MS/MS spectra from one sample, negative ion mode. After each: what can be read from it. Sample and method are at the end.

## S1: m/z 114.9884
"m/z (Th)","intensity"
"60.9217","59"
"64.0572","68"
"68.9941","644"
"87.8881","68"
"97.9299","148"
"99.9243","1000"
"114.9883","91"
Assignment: Reads as inorganic or metal-containing ion. This scan alone may not settle the call. (p = 0.78) The spectrum may be mixed. It comes off at 1590 s. CE 21.5.

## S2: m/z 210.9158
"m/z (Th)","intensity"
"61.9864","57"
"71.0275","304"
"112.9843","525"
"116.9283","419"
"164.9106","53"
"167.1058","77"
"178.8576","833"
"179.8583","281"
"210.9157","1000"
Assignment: Reads as inorganic or metal-containing ion. (p = 0.80) The spectrum may be mixed. It comes off at 1591 s. CE 21.5.

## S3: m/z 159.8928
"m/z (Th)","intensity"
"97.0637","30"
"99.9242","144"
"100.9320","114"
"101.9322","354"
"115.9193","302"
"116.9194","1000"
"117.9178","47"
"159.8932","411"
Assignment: Reads as inorganic or metal-containing ion. (p = 0.80) The spectrum may be mixed. It comes off at 1591 s. CE 21.5.

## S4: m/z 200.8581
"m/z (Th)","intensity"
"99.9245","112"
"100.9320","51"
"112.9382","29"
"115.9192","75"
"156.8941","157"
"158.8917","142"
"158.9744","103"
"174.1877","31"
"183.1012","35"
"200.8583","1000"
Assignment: Reads as inorganic or metal-containing ion. (p = 0.80). It comes off at 1591 s. CE 21.5.

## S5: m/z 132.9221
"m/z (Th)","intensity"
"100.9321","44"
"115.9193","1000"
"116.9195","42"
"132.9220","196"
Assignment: Reads as inorganic or metal-containing ion. This scan alone may not settle the call. (p = 0.78). It comes off at 1592 s. CE 21.5.

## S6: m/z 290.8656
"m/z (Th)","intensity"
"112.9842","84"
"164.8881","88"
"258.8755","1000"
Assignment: Reads as inorganic or metal-containing ion. This scan alone may not settle the call. (p = 0.78). It comes off at 1592 s. CE 21.5.

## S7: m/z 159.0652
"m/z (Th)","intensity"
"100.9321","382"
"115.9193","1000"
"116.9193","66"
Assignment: Reads as inorganic or metal-containing ion. (p = 0.80) The spectrum may be mixed. It comes off at 1593 s. CE 21.5.

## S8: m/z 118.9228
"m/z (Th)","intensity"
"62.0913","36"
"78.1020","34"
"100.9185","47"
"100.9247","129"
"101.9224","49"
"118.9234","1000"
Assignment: Reads as inorganic or metal-containing ion. (p = 0.65) The spectrum may be mixed. It comes off at 1593 s. CE 21.5.

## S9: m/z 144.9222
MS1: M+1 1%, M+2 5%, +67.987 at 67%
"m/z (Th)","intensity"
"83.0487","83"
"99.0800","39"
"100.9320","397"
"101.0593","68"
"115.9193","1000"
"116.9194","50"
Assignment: Reads as inorganic or metal-containing ion. (p = 0.80). It comes off at 1594 s. CE 21.5.

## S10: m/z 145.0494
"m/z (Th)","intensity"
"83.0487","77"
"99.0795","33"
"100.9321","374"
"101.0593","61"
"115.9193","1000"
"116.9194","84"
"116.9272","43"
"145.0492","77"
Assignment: Reads as inorganic or metal-containing ion. (p = 0.80) The spectrum may be mixed. It comes off at 1594 s. CE 21.5.

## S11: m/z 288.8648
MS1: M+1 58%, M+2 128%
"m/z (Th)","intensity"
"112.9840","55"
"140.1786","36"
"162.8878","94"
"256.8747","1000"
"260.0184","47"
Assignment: Reads as inorganic or metal-containing ion. This scan alone may not settle the call. (p = 0.78). It comes off at 1595 s. CE 21.5.

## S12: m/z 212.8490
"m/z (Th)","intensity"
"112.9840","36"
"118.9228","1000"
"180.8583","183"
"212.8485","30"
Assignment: Reads as inorganic or metal-containing ion. (p = 0.80) The spectrum may be mixed. It comes off at 1595 s. CE 21.5.

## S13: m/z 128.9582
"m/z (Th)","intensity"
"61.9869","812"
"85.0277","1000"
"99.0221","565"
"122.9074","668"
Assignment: Reads as inorganic or metal-containing ion. This scan alone may not settle the call. (p = 0.78) The spectrum may be mixed. It comes off at 1595 s. CE 21.5.

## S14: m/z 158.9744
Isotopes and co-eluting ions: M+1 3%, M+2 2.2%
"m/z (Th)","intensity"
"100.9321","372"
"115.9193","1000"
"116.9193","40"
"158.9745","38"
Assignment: Reads as inorganic or metal-containing ion. (p = 0.80). It comes off at 1595 s. CE 21.5.

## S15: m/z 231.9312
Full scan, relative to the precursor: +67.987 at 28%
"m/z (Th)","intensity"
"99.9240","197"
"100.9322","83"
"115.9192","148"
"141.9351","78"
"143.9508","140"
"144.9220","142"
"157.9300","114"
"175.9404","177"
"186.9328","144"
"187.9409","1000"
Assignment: Reads as inorganic or metal-containing ion. (p = 0.80). It comes off at 1595 s. CE 21.5.

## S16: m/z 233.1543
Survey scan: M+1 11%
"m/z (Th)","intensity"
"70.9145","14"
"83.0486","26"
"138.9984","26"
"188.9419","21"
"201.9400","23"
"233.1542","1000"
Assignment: Reads as inorganic or metal-containing ion. This scan alone may not settle the call. (p = 0.78). It comes off at 1596 s. CE 21.5.

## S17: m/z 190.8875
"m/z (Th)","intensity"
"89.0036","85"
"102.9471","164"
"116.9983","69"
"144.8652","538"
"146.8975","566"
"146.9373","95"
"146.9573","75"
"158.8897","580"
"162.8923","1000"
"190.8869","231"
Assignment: Reads as inorganic or metal-containing ion. (p = 0.80) The spectrum may be mixed. It comes off at 1596 s. CE 21.5.

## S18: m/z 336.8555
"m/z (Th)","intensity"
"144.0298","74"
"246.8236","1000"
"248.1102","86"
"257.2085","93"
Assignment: Reads as inorganic or metal-containing ion. This scan alone may not settle the call. (p = 0.78). It comes off at 1596 s. CE 21.5.

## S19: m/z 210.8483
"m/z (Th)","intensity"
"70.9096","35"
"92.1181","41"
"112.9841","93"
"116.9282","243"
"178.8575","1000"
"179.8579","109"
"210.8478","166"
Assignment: Reads as inorganic or metal-containing ion. (p = 0.80) The spectrum may be mixed. It comes off at 1596 s. CE 21.5.

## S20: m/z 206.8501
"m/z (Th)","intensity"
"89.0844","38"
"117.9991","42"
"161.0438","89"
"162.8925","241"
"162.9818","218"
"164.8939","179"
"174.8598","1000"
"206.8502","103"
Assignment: Reads as inorganic or metal-containing ion. (p = 0.80) The spectrum may be mixed. It comes off at 1596 s. CE 21.5.

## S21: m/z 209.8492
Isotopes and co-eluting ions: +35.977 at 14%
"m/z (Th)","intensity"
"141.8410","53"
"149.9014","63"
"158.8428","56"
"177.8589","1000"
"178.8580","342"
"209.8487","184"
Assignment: Reads as inorganic or metal-containing ion. (p = 0.65). It comes off at 1596 s. CE 21.5.

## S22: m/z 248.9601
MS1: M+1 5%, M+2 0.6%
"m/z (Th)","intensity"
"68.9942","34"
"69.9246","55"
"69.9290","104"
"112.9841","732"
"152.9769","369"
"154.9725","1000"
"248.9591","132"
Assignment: Reads as inorganic or metal-containing ion. (p = 0.80). It comes off at 1597 s. CE 21.5.

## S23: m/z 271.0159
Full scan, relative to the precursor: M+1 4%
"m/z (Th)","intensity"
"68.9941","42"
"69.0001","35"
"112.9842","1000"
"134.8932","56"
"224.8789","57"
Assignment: Reads as inorganic or metal-containing ion. (p = 0.80). It comes off at 1597 s. CE 21.5.

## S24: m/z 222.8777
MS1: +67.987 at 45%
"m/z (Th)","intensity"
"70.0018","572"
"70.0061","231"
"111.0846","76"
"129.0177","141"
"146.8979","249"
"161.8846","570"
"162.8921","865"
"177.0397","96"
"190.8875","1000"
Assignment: Reads as inorganic or metal-containing ion. (p = 0.80). It comes off at 1597 s. CE 21.5.

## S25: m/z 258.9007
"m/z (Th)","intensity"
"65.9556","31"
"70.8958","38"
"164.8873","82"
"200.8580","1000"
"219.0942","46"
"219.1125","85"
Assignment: Reads as inorganic or metal-containing ion. This scan alone may not settle the call. (p = 0.78). It comes off at 1597 s. CE 21.5.

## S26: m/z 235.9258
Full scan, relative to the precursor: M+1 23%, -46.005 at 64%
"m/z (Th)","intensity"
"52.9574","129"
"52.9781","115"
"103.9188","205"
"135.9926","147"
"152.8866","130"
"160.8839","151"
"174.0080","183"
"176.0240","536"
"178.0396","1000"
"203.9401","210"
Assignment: Reads as inorganic or metal-containing ion. This scan alone may not settle the call. (p = 0.78). It comes off at 1597 s. CE 21.5.

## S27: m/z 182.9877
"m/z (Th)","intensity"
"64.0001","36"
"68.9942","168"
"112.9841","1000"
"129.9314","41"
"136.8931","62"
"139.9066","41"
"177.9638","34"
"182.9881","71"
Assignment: Reads as inorganic or metal-containing ion. (p = 0.80) The spectrum may be mixed. It comes off at 1597 s. CE 21.5.

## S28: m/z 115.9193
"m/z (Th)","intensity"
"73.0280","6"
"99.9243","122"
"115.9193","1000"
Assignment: Reads as inorganic or metal-containing ion. This scan alone may not settle the call. (p = 0.78). It comes off at 1598 s. CE 21.5.

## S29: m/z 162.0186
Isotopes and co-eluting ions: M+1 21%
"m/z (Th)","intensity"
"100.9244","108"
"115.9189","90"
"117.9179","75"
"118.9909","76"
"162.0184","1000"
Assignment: Reads as inorganic or metal-containing ion. (p = 0.80). It comes off at 1598 s. CE 21.5.

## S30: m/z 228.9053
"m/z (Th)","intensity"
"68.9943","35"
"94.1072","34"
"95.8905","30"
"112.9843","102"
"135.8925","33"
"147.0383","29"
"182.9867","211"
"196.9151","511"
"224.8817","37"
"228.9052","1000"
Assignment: Reads as inorganic or metal-containing ion. (p = 0.80). It comes off at 1598 s. CE 21.5.

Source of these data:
Source: Solanum lycopersicum
MS platform: Thermo Q Exactive Plus Orbitrap
Sample metadata: extract: isopropanol/chloroform/methanol lipid extraction; method: C30 reversed phase, negative mode; treatment: hypoxia (48 h waterlogging); strain: Moneymaker; material: roots; chromatography: Reversed phase; Thermo Accucore C30 (150 x 2.1mm,2.6um)
Study: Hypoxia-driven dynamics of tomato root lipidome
